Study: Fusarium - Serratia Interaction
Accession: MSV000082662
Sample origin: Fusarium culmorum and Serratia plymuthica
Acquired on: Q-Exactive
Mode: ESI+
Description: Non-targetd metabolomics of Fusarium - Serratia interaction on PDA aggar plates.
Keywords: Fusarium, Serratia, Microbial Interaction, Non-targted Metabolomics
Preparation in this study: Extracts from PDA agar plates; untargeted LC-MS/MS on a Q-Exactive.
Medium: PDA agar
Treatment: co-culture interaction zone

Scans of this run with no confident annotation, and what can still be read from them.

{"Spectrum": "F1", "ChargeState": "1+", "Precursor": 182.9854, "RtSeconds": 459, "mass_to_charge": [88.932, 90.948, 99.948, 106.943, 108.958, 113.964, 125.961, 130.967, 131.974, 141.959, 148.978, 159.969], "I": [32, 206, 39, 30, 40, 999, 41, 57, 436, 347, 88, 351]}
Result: Likely inorganic or metal-containing ion. Estimated probability 0.80.

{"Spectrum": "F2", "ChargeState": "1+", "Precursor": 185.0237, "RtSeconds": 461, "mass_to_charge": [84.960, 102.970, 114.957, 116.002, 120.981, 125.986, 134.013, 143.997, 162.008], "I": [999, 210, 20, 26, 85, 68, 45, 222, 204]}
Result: Reads as calcium adduct ion (CaC5H9N2O3+). Estimated probability 0.93.

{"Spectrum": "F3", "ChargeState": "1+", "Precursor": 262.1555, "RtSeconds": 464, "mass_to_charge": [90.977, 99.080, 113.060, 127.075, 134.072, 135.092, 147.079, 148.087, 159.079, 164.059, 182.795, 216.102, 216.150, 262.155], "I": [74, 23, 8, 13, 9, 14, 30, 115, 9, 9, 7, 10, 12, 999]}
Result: Ion C14H20N3O2+, likely [M+H]+ of C14H19N3O2; structure open. Estimated probability 0.70.
Assigned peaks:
- m/z 99.080 C6H11O+
- m/z 113.060 C6H9O2+
- m/z 127.075 C7H11O2+
- m/z 134.072 C7H8N3+
- m/z 135.092 C8H11N2+
- m/z 147.079 C8H9N3+•
- m/z 148.087 C8H10N3+
- m/z 216.102 C13H14NO2+
- m/z 216.150 C13H18N3+
- m/z 262.155 C14H20N3O2+ precursor

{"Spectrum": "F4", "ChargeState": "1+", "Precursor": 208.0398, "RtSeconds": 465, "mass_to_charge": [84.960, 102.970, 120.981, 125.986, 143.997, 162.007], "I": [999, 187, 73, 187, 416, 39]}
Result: Reads as calcium adduct ion (CaC7H10N3O2+). Estimated probability 0.80.

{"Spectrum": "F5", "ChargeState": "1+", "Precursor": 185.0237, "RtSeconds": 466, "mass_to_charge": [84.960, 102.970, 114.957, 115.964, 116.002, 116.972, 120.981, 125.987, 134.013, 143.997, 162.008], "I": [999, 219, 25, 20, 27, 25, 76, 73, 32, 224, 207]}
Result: Reads as calcium adduct ion (CaC5H9N2O3+). Estimated probability 0.93.

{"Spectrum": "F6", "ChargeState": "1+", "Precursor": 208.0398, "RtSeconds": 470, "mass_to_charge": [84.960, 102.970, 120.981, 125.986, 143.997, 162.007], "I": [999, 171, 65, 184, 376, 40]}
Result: Reads as calcium adduct ion (CaC7H10N3O2+). Estimated probability 0.80.

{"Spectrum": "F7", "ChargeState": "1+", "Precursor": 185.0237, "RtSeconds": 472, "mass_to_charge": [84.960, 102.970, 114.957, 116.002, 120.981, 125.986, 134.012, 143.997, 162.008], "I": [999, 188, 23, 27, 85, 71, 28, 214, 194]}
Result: Reads as calcium adduct ion (CaC5H9N2O3+). Estimated probability 0.93.

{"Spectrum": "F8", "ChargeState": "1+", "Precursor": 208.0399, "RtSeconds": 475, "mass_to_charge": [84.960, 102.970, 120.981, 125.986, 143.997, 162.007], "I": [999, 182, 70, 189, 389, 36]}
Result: Reads as calcium adduct ion (CaC7H10N3O2+). Estimated probability 0.80.

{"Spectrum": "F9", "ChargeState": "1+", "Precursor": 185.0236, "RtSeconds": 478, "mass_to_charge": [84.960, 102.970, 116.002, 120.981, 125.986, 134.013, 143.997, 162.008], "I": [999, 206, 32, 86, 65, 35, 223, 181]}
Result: Reads as calcium adduct ion (CaC5H9N2O3+). Estimated probability 0.93.

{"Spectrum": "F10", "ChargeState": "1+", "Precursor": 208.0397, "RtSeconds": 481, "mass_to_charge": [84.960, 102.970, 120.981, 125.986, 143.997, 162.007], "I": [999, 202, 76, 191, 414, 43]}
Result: Reads as calcium adduct ion (CaC7H10N3O2+). Estimated probability 0.80.

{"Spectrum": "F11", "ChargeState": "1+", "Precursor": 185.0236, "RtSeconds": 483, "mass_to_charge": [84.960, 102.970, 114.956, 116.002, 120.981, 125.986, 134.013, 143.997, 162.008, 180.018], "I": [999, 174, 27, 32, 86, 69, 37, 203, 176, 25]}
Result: Reads as calcium adduct ion (CaC5H9N2O3+). Estimated probability 0.93.

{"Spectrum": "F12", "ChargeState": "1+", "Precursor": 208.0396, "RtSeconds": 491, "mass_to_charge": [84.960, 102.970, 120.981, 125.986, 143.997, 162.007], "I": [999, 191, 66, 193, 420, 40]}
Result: Reads as calcium adduct ion (CaC7H10N3O2+). Estimated probability 0.80.

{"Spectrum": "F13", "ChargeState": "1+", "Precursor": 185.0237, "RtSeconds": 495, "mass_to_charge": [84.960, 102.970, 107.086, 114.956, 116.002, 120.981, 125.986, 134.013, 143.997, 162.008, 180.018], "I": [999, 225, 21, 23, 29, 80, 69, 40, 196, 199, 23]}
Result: Reads as calcium adduct ion (CaC5H9N2O3+). Estimated probability 0.93.

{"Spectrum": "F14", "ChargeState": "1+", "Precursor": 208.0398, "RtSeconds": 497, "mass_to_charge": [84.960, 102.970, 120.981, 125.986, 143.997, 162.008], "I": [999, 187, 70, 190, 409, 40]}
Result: Reads as calcium adduct ion (CaC7H10N3O2+). Estimated probability 0.80.

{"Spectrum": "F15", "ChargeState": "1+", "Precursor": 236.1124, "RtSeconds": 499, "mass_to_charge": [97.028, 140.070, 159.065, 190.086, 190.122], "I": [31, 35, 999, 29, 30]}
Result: [M+NH4]+ of C9H14O6; a weak lead is triacetin, CC(=O)OCC(COC(C)=O)OC(C)=O or something close to it. Estimated probability 0.52.
Possible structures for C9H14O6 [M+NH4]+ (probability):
- triacetin, CC(=O)OCC(COC(C)=O)OC(C)=O: 48%
- none of these: 52%
Assigned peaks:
- m/z 159.065 C7H11O4+

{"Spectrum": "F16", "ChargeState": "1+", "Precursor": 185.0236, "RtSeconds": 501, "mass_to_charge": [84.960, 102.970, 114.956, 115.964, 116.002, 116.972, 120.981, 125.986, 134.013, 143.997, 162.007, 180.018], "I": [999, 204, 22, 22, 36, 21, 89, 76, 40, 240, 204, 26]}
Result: Reads as calcium adduct ion (CaC5H9N2O3+). Estimated probability 0.93.

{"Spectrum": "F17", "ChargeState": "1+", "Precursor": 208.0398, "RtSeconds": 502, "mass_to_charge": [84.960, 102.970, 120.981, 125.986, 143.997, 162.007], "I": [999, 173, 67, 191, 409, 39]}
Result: Reads as calcium adduct ion (CaC7H10N3O2+). Estimated probability 0.80.

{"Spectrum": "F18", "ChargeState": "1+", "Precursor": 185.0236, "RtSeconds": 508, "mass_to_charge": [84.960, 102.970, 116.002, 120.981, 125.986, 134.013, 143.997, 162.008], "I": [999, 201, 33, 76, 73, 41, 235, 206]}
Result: Reads as calcium adduct ion (CaC5H9N2O3+). Estimated probability 0.93.

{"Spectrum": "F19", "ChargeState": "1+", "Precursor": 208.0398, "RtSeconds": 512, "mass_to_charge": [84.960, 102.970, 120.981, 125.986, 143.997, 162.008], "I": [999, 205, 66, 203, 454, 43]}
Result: Reads as calcium adduct ion (CaC7H10N3O2+). Estimated probability 0.80.

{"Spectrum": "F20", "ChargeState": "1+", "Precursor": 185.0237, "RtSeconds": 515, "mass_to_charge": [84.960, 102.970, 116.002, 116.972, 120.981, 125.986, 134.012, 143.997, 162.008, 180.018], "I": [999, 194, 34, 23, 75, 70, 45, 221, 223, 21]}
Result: Reads as calcium adduct ion (CaC5H9N2O3+). Estimated probability 0.93.

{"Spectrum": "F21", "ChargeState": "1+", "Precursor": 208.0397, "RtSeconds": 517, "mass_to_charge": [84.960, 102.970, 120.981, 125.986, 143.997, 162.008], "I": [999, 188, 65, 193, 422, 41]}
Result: Reads as calcium adduct ion (CaC7H10N3O2+). Estimated probability 0.80.

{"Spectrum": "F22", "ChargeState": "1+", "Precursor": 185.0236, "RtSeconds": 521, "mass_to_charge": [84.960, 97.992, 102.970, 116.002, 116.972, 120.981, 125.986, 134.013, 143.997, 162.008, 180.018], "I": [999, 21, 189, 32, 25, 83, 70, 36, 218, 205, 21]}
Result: Reads as calcium adduct ion (CaC5H9N2O3+). Estimated probability 0.93.

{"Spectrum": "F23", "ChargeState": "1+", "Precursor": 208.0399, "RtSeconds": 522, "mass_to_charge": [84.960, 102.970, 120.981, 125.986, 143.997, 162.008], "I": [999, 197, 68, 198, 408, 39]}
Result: Reads as calcium adduct ion (CaC7H10N3O2+). Estimated probability 0.80.

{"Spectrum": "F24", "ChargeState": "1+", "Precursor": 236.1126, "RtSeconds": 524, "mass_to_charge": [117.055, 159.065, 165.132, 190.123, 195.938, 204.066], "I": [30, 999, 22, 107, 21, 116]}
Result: [M+NH4]+ of C9H14O6, probably triacetin, CC(=O)OCC(COC(C)=O)OC(C)=O. This scan alone may not settle the call. Estimated probability 0.79.
Possible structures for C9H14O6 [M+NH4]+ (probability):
- triacetin, CC(=O)OCC(COC(C)=O)OC(C)=O: 79%
- none of these: 21%
Assigned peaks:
- m/z 159.065 C7H11O4+

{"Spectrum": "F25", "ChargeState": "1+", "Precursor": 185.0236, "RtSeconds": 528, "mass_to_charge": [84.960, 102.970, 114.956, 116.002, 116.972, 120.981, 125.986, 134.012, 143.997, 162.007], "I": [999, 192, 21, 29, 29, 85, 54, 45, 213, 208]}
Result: Reads as calcium adduct ion (CaC5H9N2O3+). Estimated probability 0.93.

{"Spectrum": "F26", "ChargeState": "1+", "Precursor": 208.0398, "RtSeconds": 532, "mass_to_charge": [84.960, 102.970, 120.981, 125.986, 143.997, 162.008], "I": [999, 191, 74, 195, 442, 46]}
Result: Reads as calcium adduct ion (CaC7H10N3O2+). Estimated probability 0.80.

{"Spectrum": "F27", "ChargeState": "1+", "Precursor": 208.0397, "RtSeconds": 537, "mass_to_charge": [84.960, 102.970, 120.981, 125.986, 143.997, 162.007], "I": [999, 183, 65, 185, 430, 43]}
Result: Reads as calcium adduct ion (CaC7H10N3O2+). Estimated probability 0.80.

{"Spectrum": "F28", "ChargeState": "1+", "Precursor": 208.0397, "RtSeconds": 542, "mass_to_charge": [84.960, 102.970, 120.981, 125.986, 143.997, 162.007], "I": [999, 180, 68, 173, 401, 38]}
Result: Reads as calcium adduct ion (CaC7H10N3O2+). Estimated probability 0.80.

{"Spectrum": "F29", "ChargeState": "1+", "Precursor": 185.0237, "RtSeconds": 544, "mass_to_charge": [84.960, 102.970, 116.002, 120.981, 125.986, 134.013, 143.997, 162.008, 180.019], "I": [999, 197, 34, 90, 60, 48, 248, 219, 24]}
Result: Reads as calcium adduct ion (CaC5H9N2O3+). Estimated probability 0.93.
